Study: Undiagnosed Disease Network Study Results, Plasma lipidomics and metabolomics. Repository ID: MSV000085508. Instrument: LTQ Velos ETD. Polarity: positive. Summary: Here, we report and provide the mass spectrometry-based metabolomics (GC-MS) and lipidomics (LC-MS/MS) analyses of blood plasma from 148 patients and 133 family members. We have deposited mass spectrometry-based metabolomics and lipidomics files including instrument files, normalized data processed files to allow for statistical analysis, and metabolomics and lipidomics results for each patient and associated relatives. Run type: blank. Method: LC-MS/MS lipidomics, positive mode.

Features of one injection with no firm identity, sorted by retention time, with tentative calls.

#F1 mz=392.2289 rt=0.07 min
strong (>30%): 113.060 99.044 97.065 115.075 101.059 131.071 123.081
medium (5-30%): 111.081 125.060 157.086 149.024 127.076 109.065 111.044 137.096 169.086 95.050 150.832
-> Ion formula probably C18H34NO8+. Estimated probability 0.64.
Fragment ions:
169.086: C9H13O3+
157.086: C8H13O3+
149.024: C8H5O3+
137.096: C9H13O+
131.071: C6H11O3+
127.076: C7H11O2+
125.060: C7H9O2+
123.081: C8H11O+
115.075: C6H11O2+
113.060: C6H9O2+
111.081: C7H11O+
111.044: C6H7O2+
109.065: C7H9O+
101.059: C5H9O2+
99.044: C5H7O2+
97.065: C6H9O+
95.050: C6H7O+

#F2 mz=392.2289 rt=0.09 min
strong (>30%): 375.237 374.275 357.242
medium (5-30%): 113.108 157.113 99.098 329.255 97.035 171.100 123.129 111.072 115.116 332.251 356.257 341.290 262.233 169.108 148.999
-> By mass alone: 169.108 C7H13N4O+, 113.108 C6H13N2+. Formula: undetermined. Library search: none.

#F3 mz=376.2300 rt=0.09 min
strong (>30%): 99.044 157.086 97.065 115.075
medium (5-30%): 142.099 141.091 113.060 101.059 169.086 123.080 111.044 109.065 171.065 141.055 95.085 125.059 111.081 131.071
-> Ranked ion formulas (unconfirmed): C16H35NNaO7+ (100% of fragment height). If right, neutral C16H35NO7, [M+Na]+. Under C16H35NNaO7+: assigned ions: 171.065 C8H11O4+, 169.086 C9H13O3+, 157.086 C8H13O3+, 141.091 C8H13O2+, 141.055 C7H9O3+, 131.071 C6H11O3+, 125.059 C7H9O2+, 123.080 C8H11O+, 115.075 C6H11O2+, 113.060 C6H9O2+, 111.081 C7H11O+, 111.044 C6H7O2+, 109.065 C7H9O+, 101.059 C5H9O2+, 99.044 C5H7O2+, 97.065 C6H9O+, 95.085 C7H11+. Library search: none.

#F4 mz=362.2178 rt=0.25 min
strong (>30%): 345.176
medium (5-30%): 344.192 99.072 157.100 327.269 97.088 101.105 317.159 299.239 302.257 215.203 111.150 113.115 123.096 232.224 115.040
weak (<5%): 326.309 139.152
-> Composition C17H32NO7+; not identified further. This scan alone may not settle the call.

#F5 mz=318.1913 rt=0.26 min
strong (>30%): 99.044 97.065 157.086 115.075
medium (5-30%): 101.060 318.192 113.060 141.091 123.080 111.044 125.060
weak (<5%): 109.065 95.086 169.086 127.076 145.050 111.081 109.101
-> Ion C15H28NO6+, likely [M+NH4]+ of C15H24O6; structure open. Estimated probability 0.87.
Fragment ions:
318.192: C15H28NO6+ precursor
169.086: C9H13O3+
157.086: C8H13O3+
145.050: C6H9O4+
141.091: C8H13O2+
127.076: C7H11O2+
125.060: C7H9O2+
123.080: C8H11O+
115.075: C6H11O2+
113.060: C6H9O2+
111.081: C7H11O+
111.044: C6H7O2+
109.101: C8H13+
109.065: C7H9O+
101.060: C5H9O2+
99.044: C5H7O2+
97.065: C6H9O+
95.086: C7H11+
Possible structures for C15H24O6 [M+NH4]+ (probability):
CC=COC1C(C2COC(C)(C)O2)OC2OC(C)(C)OC21: 0.11
none of these: 0.89

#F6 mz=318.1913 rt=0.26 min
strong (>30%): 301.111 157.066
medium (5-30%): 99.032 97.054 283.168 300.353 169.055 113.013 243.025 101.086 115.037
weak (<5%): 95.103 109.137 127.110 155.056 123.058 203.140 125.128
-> Composition C15H28NO6+; not identified further. This scan alone may not settle the call. Some main peaks are unassigned, so the spectrum may be mixed.

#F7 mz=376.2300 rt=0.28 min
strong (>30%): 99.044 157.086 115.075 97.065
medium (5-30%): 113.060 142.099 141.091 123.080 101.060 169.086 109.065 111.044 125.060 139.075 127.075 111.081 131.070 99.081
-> Ranked ion formulas (unconfirmed): C16H35NNaO7+ (97% of fragment height). If right, neutral C16H35NO7, [M+Na]+. Under C16H35NNaO7+: fragments: 169.086 C9H13O3+, 157.086 C8H13O3+, 141.091 C8H13O2+, 139.075 C8H11O2+, 131.070 C6H11O3+, 127.075 C7H11O2+, 125.060 C7H9O2+, 123.080 C8H11O+, 115.075 C6H11O2+, 113.060 C6H9O2+, 111.081 C7H11O+, 111.044 C6H7O2+, 109.065 C7H9O+, 101.060 C5H9O2+, 99.081 C6H11O+, 99.044 C5H7O2+, 97.065 C6H9O+. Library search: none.

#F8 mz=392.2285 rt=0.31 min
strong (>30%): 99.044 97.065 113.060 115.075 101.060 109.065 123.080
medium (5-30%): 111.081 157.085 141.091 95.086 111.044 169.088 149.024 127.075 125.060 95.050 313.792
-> Ion formula probably C18H34NO8+. Estimated probability 0.64.
Fragment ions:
169.088: C12H11N+•
149.024: C8H5O3+
141.091: C8H13O2+
127.075: C7H11O2+
125.060: C7H9O2+
123.080: C8H11O+
115.075: C6H11O2+
113.060: C6H9O2+
111.081: C7H11O+
111.044: C6H7O2+
109.065: C7H9O+
101.060: C5H9O2+
99.044: C5H7O2+
97.065: C6H9O+
95.086: C7H11+
95.050: C6H7O+

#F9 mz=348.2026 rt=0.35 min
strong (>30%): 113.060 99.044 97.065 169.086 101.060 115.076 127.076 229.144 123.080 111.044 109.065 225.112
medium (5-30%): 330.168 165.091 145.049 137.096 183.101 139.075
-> Ion C16H30NO7+, likely [M+NH4]+ of C16H26O7; structure open. Estimated probability 0.78.
Fragment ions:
330.168: C16H26O7+•
229.144: C12H21O4+
183.101: C10H15O3+
169.086: C9H13O3+
165.091: C10H13O2+
139.075: C8H11O2+
137.096: C9H13O+
127.076: C7H11O2+
123.080: C8H11O+
115.076: C6H11O2+
113.060: C6H9O2+
111.044: C6H7O2+
109.065: C7H9O+
101.060: C5H9O2+
99.044: C5H7O2+
97.065: C6H9O+

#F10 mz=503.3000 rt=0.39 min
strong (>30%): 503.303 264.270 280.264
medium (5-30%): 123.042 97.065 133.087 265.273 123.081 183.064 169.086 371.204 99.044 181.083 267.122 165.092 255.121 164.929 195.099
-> Ion formula probably C29H43O7+. This scan alone may not settle the call.

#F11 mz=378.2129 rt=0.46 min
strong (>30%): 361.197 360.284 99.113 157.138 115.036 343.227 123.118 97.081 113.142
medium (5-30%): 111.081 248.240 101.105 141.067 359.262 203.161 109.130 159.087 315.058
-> By mass alone: 141.067 C6H9N2O2+, 111.081 C7H11O+. Formula: undetermined. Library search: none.

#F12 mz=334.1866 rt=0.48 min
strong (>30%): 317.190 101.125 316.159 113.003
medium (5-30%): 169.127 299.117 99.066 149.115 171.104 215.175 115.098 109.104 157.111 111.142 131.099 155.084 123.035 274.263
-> By mass alone: 115.098 C4H11N4+, 99.066 C3H7N4+. Formula: undetermined. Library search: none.

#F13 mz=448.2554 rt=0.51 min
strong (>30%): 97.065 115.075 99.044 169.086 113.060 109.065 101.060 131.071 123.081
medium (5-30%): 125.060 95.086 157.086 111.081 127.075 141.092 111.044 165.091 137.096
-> Ion formula probably C21H38NO9+. Estimated probability 0.59.
Fragment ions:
169.086: C9H13O3+
165.091: C10H13O2+
157.086: C8H13O3+
141.092: C8H13O2+
137.096: C9H13O+
131.071: C6H11O3+
127.075: C7H11O2+
125.060: C7H9O2+
123.081: C8H11O+
115.075: C6H11O2+
113.060: C6H9O2+
111.081: C7H11O+
111.044: C6H7O2+
109.065: C7H9O+
101.060: C5H9O2+
99.044: C5H7O2+
97.065: C6H9O+
95.086: C7H11+

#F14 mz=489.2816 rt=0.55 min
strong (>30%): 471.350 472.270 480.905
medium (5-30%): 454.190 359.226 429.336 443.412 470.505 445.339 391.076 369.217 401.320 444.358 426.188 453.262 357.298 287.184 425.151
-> Neutral losses: 2 H2O to 453.262. Formula: undetermined. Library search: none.

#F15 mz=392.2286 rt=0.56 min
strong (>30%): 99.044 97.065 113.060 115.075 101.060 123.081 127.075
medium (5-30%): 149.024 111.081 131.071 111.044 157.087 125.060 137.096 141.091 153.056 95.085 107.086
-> Ion formula probably C18H34NO8+. Estimated probability 0.64.
Fragment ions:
157.087: C8H13O3+
149.024: C8H5O3+
141.091: C8H13O2+
137.096: C9H13O+
131.071: C6H11O3+
127.075: C7H11O2+
125.060: C7H9O2+
123.081: C8H11O+
115.075: C6H11O2+
113.060: C6H9O2+
111.081: C7H11O+
111.044: C6H7O2+
107.086: C8H11+
101.060: C5H9O2+
99.044: C5H7O2+
97.065: C6H9O+
95.085: C7H11+

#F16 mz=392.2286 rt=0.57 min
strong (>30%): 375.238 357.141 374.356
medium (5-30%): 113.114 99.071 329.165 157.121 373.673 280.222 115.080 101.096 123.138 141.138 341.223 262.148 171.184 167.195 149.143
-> By mass alone: 141.138 C8H17N2+, 101.096 C6H13O+. Formula: undetermined. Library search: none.

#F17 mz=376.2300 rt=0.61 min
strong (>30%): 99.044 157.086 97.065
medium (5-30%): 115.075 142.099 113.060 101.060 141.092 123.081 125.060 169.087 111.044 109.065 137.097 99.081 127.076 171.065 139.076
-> Ranked ion formulas (unconfirmed): C16H35NNaO7+ (97% of fragment height). If right, neutral C16H35NO7, [M+Na]+. Under C16H35NNaO7+: peaks explained: 171.065 C8H11O4+, 169.087 C9H13O3+, 157.086 C8H13O3+, 141.092 C8H13O2+, 139.076 C8H11O2+, 137.097 C9H13O+, 127.076 C7H11O2+, 125.060 C7H9O2+, 123.081 C8H11O+, 115.075 C6H11O2+, 113.060 C6H9O2+, 111.044 C6H7O2+, 109.065 C7H9O+, 101.060 C5H9O2+, 99.081 C6H11O+, 99.044 C5H7O2+, 97.065 C6H9O+. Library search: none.

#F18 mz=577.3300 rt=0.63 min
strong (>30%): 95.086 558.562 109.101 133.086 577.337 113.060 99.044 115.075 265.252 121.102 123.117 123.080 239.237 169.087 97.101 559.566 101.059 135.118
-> By mass alone: 135.118 C10H15+, 133.086 C6H13O3+, 123.117 C9H15+, 121.102 C9H13+, 115.075 C6H11O2+, 113.060 C6H9O2+, 109.101 C8H13+, 99.044 C5H7O2+, 97.101 C7H13+, 95.086 C7H11+. Possible markers: 133.086 (polyethylene glycol unit). Formula: undetermined. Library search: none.

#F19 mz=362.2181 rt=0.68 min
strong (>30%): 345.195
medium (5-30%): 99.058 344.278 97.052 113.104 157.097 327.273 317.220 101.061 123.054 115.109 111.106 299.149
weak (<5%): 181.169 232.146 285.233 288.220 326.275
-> Composition C17H32NO7+; not identified further. This scan alone may not settle the call.

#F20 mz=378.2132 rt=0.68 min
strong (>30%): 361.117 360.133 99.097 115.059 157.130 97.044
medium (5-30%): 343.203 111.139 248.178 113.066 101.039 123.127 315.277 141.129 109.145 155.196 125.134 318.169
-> Ion formula probably C17H32NO8+. This scan alone may not settle the call. Some main peaks are unassigned, so the spectrum may be mixed.

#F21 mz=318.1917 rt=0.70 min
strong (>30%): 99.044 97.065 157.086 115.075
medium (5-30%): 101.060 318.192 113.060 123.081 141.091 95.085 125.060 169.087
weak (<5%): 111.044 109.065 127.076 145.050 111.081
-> Ion C15H28NO6+, likely [M+NH4]+ of C15H24O6; structure open. Estimated probability 0.88.
Fragment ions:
318.192: C15H28NO6+ precursor
169.087: C9H13O3+
157.086: C8H13O3+
141.091: C8H13O2+
127.076: C7H11O2+
125.060: C7H9O2+
123.081: C8H11O+
115.075: C6H11O2+
113.060: C6H9O2+
111.044: C6H7O2+
109.065: C7H9O+
101.060: C5H9O2+
99.044: C5H7O2+
97.065: C6H9O+
95.085: C7H11+
Possible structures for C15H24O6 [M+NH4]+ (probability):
CC=COC1C(C2COC(C)(C)O2)OC2OC(C)(C)OC21: 0.11
none of these: 0.89

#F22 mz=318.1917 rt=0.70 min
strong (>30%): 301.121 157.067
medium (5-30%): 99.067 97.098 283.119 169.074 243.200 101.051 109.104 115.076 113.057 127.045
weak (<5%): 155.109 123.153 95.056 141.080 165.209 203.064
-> Composition C15H28NO6+; not identified further. This scan alone may not settle the call. Some main peaks are unassigned, so the spectrum may be mixed.

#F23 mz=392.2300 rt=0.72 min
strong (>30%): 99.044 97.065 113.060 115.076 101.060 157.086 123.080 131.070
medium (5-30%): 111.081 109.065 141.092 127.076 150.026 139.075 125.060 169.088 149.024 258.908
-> Ion formula probably C18H34NO8+. Estimated probability 0.64.
Fragment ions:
157.086: C8H13O3+
149.024: C8H5O3+
141.092: C8H13O2+
139.075: C8H11O2+
131.070: C6H11O3+
127.076: C7H11O2+
125.060: C7H9O2+
123.080: C8H11O+
115.076: C6H11O2+
113.060: C6H9O2+
111.081: C7H11O+
109.065: C7H9O+
101.060: C5H9O2+
99.044: C5H7O2+
97.065: C6H9O+

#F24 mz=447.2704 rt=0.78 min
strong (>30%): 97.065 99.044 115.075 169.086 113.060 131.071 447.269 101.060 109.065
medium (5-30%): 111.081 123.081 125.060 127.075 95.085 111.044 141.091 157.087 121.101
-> By mass alone: 169.086 C9H13O3+, 157.087 C8H13O3+, 141.091 C8H13O2+, 131.071 C6H11O3+, 127.075 C7H11O2+, 125.060 C7H9O2+, 123.081 C8H11O+, 121.101 C9H13+, 115.075 C6H11O2+, 113.060 C6H9O2+, 111.081 C7H11O+, 111.044 C6H7O2+, 109.065 C7H9O+, 101.060 C5H9O2+, 99.044 C5H7O2+, 97.065 C6H9O+, 95.085 C7H11+. Ranked ion formulas (unconfirmed): C21H39N2O8+ (100% of fragment height). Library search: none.

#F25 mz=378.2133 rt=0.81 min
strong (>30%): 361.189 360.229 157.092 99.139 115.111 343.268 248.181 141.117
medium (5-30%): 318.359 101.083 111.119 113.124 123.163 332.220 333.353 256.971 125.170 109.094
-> Ion formula probably C17H32NO8+. This scan alone may not settle the call. Some main peaks are unassigned, so the spectrum may be mixed.
